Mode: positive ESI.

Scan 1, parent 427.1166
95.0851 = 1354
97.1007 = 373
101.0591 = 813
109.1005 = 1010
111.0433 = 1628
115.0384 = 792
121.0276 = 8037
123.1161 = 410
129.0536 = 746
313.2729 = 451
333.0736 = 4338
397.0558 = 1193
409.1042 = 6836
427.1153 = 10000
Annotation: Ion formula probably C26H19O6+. RT = 33 s.
Fragment ions: 427.1153: C26H19O6+ (precursor) | 409.1042: C26H17O5+ (H2O lost) | 333.0736: C20H13O5+ (C6H6O lost) | 129.0536: C6H9O3+ | 121.0276: C7H5O2+ | 115.0384: C5H7O3+ | 111.0433: C6H7O2+

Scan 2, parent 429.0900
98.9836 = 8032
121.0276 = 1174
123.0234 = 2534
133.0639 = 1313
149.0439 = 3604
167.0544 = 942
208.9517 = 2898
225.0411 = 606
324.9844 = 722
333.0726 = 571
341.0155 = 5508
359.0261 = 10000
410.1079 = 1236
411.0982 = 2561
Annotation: Likely siloxane background ion. RT = 35 s

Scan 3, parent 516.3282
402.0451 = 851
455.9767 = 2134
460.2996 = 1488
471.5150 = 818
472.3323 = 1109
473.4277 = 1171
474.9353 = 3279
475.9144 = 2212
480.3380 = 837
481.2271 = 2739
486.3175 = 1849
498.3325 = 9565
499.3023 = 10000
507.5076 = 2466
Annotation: Ion formula probably C30H46NO6+. Some main peaks are unassigned, so the spectrum may be mixed. RT = 465 s

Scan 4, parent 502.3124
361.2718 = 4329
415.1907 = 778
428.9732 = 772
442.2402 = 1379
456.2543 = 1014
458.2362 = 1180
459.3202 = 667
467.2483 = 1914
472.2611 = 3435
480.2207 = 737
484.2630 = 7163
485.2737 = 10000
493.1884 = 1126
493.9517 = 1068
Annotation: Ion formula probably C29H44NO6+. RT = 523 s

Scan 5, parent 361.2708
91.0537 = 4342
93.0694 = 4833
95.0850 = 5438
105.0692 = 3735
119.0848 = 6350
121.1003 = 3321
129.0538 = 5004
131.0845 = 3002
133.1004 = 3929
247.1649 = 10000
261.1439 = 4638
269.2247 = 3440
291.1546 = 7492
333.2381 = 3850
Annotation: The ion is C23H37O3+. RT = 664 s.
Fragment ions: 269.2247: C20H29+ (C3H8O3 lost) | 133.1004: C10H13+ | 131.0845: C10H11+ | 129.0538: C6H9O3+ | 121.1003: C9H13+ | 119.0848: C9H11+ | 105.0692: C8H9+ | 95.0850: C7H11+ | 93.0694: C7H9+ | 91.0537: C7H7+

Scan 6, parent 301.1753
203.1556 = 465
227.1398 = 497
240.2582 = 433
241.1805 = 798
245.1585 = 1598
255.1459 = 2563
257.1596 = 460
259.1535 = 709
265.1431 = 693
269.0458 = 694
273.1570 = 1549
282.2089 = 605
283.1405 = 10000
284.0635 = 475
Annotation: No formula scored well. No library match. RT = 717 s

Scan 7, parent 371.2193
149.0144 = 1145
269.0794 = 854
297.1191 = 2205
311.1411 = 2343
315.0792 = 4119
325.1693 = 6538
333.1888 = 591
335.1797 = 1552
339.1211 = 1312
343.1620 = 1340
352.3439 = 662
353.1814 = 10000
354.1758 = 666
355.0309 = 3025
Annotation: The ion is C23H31O4+. A better scan would help confirm this. Some main peaks are unassigned, so the spectrum may be mixed. RT = 767 s

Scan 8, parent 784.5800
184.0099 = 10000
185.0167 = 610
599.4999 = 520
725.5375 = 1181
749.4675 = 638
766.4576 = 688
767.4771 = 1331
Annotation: Ion formula probably C44H83NO8P+. RT = 789 s

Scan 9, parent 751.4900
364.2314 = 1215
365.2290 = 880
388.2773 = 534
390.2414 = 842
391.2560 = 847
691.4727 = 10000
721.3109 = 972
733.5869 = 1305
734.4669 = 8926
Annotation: No formula scored well. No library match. RT = 816 s

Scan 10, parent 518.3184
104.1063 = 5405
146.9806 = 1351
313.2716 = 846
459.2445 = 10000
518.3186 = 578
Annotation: Probably LPC 16:0, C24H50NO7P, as [M+Na]+. RT = 1084 s.
Fragment ions: 518.3186: C24H50NNaO7P+ (precursor) | 459.2445: C21H41NaO7P+ (C3H9N lost) | 313.2716: C19H37O3+ | 146.9806: C2H5NaO4P+ | 104.1063: C5H14NO+

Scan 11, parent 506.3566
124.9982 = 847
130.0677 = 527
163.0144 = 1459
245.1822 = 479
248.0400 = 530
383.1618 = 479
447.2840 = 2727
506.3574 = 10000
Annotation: Ion formula probably C26H53NO6P+. A better scan would help confirm this. RT = 1284 s.
Fragment ions: 506.3574: C26H53NO6P+ (precursor) | 447.2840: C23H44O6P+ (C3H9N lost) | 163.0144: C5H8O4P+ | 124.9982: C2H6O4P+

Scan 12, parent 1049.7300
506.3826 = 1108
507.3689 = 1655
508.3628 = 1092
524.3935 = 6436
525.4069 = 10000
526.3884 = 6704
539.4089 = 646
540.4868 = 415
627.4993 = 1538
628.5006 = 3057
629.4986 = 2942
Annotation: Ion formula probably C52H109N2O14P2+. The selected precursor is its M+2 isotope peak. RT = 1291 s

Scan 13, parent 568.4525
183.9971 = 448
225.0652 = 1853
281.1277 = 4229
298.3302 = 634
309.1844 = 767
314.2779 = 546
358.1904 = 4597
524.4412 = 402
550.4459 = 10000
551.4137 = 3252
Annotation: Ion formula probably C33H62NO6+. RT = 1299 s

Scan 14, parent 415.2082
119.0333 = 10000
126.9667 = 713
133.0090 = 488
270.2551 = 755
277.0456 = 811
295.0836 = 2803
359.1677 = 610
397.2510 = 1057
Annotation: Ion formula probably C24H31O6+. RT = 1304 s.
Fragment ions: 119.0333: C4H7O4+

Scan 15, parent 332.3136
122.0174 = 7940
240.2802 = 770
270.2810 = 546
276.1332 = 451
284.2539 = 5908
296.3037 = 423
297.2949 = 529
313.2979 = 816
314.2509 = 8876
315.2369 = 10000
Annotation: Ion formula probably C19H42NO3+. Some main peaks are unassigned, so the spectrum may be mixed. RT = 1306 s

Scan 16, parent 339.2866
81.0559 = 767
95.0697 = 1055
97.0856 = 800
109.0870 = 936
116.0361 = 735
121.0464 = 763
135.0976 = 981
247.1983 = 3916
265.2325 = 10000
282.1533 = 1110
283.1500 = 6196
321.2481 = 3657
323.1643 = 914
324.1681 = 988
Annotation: Ion formula probably C21H39O3+. A better scan would help confirm this. Some main peaks are unassigned, so the spectrum may be mixed. RT = 1366 s

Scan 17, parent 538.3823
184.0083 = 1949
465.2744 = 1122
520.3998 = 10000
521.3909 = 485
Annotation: The ion is C27H57NO7P+. A better scan would help confirm this. Some main peaks are unassigned, so the spectrum may be mixed. RT = 1395 s

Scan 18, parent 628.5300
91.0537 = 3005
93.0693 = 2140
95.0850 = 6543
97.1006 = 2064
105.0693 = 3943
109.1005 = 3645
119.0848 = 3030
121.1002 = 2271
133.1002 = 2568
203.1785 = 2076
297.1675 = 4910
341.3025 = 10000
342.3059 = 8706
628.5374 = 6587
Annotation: Fragments with one fitting formula: 133.1002 C10H13+, 121.1002 C9H13+, 119.0848 C9H11+, 109.1005 C8H13+, 105.0693 C8H9+, 97.1006 C7H13+, 95.0850 C7H11+, 93.0693 C7H9+, 91.0537 C7H7+. Possible markers: 91.0537 (benzyl or tropylium). No formula scored well. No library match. RT = 1497 s

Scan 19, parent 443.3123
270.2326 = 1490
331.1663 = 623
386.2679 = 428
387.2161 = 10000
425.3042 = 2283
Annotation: Ion formula probably C28H43O4+. Some main peaks are unassigned, so the spectrum may be mixed. RT = 1499 s

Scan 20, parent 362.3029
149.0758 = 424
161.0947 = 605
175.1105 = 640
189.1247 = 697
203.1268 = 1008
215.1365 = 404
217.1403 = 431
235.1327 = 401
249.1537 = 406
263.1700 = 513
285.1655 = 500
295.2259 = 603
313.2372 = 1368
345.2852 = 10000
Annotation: Ion formula probably C23H40NO2+. Some main peaks are unassigned, so the spectrum may be mixed. RT = 1619 s

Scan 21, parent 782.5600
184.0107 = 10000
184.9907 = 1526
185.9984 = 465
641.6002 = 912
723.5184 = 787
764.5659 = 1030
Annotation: Ion formula probably C42H82NNaO8P+. Another ion of the same compound would help confirm this. RT = 2015 s

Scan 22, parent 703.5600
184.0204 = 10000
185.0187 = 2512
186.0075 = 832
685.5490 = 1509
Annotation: Precursor loses H2O to 685.5490. Formula candidates: C39H79N2O6S+ (94% of fragment height). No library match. RT = 2025 s

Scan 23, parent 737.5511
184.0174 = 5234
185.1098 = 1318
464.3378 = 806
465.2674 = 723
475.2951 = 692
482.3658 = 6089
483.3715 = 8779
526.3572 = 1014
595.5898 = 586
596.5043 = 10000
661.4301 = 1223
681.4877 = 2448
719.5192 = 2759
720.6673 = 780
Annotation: Ion formula probably C42H78N2O6P+. A better scan would help confirm this. RT = 2069 s

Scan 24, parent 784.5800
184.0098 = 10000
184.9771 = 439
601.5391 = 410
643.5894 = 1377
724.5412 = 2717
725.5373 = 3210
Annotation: Ion formula probably C44H83NO8P+. A better scan would help confirm this. RT = 3107 s

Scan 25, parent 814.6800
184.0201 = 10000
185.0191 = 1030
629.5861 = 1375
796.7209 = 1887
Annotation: Ion formula probably C47H94N2O6P+. The selected precursor is its M+1 isotope peak. RT = 3185 s

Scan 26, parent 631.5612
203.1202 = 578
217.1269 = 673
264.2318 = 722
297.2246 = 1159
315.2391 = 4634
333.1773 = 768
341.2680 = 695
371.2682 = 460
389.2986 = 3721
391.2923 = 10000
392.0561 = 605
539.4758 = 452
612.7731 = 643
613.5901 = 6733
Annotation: The ion is C41H75O4+. A better scan would help confirm this. Some main peaks are unassigned, so the spectrum may be mixed. RT = 3371 s

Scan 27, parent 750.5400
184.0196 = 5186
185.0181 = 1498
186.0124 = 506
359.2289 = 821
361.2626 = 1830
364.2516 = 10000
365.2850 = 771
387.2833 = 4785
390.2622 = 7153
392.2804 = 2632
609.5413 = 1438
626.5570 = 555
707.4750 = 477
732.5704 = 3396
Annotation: Ion formula probably C43H77NO7P+. Likely class: Glycerophospholipids. A better scan would help confirm this. RT = 3387 s.
Fragment ions: 390.2622: C23H36NO4+

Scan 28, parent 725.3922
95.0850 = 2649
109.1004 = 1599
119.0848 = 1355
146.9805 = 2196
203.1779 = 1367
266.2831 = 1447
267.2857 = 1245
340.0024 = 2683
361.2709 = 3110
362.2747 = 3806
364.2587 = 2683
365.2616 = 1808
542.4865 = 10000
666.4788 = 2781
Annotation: Fragments with one fitting formula: 119.0848 C9H11+, 109.1004 C8H13+, 95.0850 C7H11+. No formula scored well. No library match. RT = 3564 s

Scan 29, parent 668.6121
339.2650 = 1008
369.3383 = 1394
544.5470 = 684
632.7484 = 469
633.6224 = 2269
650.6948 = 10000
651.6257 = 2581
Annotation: Ion formula probably C41H82NO5+. A better scan would help confirm this. Some main peaks are unassigned, so the spectrum may be mixed. RT = 3593 s

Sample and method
Organism: Homo sapiens
Instrument: LTQ Orbitrap Velos
Preparation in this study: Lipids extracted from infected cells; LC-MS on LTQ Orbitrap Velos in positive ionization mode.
This injection: strain: 2B4; method: lipidomics, positive ionization, LTQ Orbitrap Velos; treatment: icSARS-CoV delta ORF6 mutant infection; dose: MOI 5; time: 0 h post-infection; material: cells
Study: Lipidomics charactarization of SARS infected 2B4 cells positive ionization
